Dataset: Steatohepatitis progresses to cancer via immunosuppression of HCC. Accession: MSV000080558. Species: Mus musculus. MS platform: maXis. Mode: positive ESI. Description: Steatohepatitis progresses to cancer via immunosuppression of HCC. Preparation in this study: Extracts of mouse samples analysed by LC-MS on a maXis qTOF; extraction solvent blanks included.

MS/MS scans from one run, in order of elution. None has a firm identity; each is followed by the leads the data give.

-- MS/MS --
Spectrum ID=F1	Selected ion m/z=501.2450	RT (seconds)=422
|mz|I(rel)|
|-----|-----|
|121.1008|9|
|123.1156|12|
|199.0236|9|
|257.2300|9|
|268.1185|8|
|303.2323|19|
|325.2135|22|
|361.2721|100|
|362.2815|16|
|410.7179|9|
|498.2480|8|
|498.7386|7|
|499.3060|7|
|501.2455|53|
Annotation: Tentative composition C26H38NaO8+.

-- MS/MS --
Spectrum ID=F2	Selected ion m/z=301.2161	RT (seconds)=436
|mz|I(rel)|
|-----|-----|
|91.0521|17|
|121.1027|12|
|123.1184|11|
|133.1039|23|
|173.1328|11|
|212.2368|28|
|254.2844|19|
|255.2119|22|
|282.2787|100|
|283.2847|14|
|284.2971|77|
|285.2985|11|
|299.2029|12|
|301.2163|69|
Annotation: Tentative composition C20H29O2+. Some main peaks are unassigned, so the spectrum may be mixed.

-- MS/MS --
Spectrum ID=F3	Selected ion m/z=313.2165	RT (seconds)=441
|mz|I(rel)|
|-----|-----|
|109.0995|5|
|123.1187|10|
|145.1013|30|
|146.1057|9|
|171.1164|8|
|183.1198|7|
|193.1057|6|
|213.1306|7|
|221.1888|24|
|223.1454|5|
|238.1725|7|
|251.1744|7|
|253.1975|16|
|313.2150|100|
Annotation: Composition C21H29O2+; not identified further.

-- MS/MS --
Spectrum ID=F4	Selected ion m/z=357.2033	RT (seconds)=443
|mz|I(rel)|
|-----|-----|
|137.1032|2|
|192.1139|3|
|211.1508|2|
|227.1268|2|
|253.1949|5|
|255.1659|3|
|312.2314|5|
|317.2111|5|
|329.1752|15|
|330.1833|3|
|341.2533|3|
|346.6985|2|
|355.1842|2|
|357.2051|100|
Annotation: Tentative composition C20H30NaO4+.

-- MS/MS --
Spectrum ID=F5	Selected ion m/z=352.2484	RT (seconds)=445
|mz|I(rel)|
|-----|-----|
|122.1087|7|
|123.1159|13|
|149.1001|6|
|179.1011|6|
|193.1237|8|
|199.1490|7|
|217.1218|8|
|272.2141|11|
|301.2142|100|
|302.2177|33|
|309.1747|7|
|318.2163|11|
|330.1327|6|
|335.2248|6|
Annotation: Tentative composition C20H34NO4+.

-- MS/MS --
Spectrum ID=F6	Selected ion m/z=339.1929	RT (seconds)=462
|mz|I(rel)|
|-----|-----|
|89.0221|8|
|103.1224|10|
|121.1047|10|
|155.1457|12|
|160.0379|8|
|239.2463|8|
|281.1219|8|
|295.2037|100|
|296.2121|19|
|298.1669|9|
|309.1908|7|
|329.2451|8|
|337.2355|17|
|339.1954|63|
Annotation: Tentative composition C20H28NaO3+.
Possible structures for C20H28O3 [M+Na]+ (probability): Pisiferic acid, CC(C)c1cc2c(cc1O)C1(C(=O)O)CCCC(C)(C)C1CC2 20%; other 80%
Peak assignments: m/z 339.1954 C20H28NaO3+ precursor; m/z 295.2037 C19H28NaO+ (loss of CO2)

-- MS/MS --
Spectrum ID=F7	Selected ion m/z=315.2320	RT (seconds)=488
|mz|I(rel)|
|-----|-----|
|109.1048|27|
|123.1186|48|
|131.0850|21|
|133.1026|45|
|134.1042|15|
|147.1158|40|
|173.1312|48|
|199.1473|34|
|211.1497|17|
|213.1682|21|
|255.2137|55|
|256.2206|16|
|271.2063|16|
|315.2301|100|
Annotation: Composition C21H31O2+; not identified further.

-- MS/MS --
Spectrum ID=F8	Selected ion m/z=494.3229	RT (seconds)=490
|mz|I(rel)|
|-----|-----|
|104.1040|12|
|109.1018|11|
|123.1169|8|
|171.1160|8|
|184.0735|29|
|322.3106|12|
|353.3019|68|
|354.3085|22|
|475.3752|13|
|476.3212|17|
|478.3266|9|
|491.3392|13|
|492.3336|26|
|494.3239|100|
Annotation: Composition C24H49NO7P+; not identified further.

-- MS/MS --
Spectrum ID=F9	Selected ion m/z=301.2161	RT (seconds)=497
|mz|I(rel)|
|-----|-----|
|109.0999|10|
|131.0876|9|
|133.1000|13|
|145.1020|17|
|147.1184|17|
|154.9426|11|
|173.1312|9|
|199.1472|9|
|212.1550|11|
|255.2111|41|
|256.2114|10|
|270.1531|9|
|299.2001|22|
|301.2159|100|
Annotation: Composition C20H29O2+; not identified further.

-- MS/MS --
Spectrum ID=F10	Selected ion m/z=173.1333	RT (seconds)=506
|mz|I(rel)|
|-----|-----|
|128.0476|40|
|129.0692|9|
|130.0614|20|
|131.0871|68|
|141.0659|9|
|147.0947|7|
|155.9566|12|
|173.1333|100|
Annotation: Tentative composition C13H17+. This scan alone may not settle the call. Some main peaks are unassigned, so the spectrum may be mixed.

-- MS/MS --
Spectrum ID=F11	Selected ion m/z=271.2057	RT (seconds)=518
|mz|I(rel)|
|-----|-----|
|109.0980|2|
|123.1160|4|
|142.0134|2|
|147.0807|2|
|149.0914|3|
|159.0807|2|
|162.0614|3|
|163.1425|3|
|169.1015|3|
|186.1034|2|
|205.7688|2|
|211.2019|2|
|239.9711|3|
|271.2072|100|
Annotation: Tentative composition C19H27O+.

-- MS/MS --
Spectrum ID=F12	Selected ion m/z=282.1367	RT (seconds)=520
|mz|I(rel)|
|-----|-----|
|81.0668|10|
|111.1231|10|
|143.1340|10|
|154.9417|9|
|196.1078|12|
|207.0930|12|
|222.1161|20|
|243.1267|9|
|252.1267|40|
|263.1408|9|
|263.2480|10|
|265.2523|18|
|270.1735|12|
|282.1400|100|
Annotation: Mass differences fit CH2O to 252.1267, C2H4O2 to 222.1161.

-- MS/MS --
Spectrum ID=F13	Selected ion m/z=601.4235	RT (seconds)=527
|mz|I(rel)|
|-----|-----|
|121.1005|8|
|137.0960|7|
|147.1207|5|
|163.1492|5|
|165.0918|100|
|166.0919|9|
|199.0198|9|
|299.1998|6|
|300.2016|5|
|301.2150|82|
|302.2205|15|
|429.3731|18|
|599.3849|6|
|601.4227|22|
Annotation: Tentative composition C40H57O4+.
Peak assignments: m/z 601.4227 C40H57O4+ precursor; m/z 429.3731 C29H49O2+ (loss of C11H8O2); m/z 301.2150 C20H29O2+; m/z 299.1998 C20H27O2+; m/z 165.0918 C10H13O2+; m/z 137.0960 C9H13O+; m/z 121.1005 C9H13+

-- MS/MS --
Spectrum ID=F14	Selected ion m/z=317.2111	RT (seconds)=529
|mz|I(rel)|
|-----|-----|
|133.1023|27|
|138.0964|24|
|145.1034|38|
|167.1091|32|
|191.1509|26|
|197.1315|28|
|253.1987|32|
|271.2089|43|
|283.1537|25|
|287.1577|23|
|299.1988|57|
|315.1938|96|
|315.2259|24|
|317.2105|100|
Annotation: Composition C20H29O3+; not identified further. Some main peaks are unassigned, so the spectrum may be mixed.

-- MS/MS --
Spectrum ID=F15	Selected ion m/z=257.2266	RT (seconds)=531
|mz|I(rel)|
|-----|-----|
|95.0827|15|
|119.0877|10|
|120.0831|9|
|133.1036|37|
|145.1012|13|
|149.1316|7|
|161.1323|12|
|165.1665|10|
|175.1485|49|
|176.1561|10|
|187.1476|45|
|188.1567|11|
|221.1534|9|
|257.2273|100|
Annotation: Tentative composition C19H29+.

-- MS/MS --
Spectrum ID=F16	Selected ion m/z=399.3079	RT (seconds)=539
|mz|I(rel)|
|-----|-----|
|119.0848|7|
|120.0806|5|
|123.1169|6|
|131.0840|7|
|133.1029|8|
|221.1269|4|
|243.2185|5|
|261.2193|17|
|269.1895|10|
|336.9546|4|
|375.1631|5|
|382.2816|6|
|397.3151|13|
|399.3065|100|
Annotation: Mass differences fit NH3 to 382.2816. Fragments with one fitting formula: 123.1169 C9H15+, 120.0806 C8H10N+, 119.0848 C9H11+. Often a marker: 120.0806 (phenylalanine immonium); isomers are possible.

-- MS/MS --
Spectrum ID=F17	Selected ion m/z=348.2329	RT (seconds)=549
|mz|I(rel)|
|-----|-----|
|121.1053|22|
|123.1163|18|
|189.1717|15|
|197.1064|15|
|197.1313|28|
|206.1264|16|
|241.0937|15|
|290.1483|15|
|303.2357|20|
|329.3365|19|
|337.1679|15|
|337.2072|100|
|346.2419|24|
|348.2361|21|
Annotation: Fragments with one fitting formula: 123.1163 C9H15+.

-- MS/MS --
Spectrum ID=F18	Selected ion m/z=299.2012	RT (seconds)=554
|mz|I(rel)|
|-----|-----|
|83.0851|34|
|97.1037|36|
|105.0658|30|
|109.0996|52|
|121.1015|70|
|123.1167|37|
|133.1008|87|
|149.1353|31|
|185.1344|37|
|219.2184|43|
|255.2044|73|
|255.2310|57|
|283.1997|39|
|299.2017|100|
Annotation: Tentative composition C20H27O2+. Some main peaks are unassigned, so the spectrum may be mixed.

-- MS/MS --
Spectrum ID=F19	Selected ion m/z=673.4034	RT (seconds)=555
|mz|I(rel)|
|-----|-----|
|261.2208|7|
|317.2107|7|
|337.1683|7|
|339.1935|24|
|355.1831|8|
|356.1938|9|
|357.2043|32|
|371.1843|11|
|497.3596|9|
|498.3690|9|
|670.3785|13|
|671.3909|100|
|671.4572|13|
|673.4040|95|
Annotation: Candidate ion formulas, none certain: C37H57N2O9+ 0.08.

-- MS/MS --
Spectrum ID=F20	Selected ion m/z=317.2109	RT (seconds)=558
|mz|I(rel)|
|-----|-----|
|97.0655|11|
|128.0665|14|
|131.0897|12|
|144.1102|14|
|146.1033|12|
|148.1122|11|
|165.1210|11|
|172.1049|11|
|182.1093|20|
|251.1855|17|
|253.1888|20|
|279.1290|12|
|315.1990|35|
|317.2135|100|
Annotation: Fragments with one fitting formula: 97.0655 C6H9O+.

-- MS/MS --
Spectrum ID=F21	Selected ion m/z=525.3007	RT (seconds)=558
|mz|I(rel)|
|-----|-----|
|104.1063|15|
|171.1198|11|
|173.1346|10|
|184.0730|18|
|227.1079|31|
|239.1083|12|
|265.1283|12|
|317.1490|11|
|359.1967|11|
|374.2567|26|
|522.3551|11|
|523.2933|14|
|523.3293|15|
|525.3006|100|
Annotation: Fragments with one fitting formula: 104.1063 C5H14NO+. Often a marker: 104.1063 (choline); isomers are possible.

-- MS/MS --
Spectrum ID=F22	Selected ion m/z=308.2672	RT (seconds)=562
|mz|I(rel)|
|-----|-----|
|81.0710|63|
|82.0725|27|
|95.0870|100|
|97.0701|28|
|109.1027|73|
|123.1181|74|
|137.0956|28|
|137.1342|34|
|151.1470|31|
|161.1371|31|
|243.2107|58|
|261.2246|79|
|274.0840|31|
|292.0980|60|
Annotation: No confident match or formula.

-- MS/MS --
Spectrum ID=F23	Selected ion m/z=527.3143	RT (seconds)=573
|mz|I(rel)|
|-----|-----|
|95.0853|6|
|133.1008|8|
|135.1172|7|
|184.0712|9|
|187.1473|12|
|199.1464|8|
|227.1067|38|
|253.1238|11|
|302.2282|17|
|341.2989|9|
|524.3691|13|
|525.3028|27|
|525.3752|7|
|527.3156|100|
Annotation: Fragments with one fitting formula: 135.1172 C10H15+, 133.1008 C10H13+, 95.0853 C7H11+.

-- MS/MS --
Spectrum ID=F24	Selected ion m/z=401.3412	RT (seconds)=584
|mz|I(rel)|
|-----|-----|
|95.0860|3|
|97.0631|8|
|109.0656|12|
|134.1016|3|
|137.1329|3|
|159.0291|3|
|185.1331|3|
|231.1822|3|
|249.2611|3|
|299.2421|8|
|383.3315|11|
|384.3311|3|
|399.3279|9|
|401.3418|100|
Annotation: Composition C27H45O2+; not identified further.

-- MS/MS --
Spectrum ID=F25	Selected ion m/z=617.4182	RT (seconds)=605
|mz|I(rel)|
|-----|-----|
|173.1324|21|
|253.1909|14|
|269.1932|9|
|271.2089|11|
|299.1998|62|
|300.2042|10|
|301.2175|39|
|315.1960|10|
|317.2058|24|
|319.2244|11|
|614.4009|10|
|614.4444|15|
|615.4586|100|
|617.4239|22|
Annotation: Tentative composition C40H57O5+.

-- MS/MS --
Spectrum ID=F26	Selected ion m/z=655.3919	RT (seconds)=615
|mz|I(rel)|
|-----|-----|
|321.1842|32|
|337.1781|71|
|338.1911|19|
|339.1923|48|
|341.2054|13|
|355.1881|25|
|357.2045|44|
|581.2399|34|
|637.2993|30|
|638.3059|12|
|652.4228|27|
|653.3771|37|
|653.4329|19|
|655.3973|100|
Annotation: Tentative composition C40H56NaO6+. This scan alone may not settle the call.
Peak assignments: m/z 655.3973 C40H56NaO6+ precursor; m/z 355.1881 C20H28NaO4+; m/z 339.1923 C20H28NaO3+

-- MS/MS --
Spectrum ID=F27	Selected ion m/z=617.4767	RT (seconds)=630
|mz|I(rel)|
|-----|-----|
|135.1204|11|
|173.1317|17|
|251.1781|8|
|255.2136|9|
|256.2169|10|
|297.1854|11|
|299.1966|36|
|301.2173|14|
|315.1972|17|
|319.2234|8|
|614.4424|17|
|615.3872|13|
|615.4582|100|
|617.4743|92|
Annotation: Tentative composition C36H66NaO6+. This scan alone may not settle the call.

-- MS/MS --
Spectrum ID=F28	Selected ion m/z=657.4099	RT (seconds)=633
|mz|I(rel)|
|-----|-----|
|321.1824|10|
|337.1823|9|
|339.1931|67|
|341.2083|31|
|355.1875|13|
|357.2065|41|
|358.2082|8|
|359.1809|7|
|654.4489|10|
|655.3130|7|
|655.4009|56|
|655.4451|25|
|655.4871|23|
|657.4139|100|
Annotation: No annotation.

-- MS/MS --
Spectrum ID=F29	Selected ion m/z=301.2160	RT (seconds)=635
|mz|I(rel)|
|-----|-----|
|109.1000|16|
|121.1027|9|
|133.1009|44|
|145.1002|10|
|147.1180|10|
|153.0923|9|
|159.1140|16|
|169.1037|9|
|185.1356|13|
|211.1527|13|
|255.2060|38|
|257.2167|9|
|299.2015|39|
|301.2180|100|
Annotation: Composition C20H29O2+; not identified further.
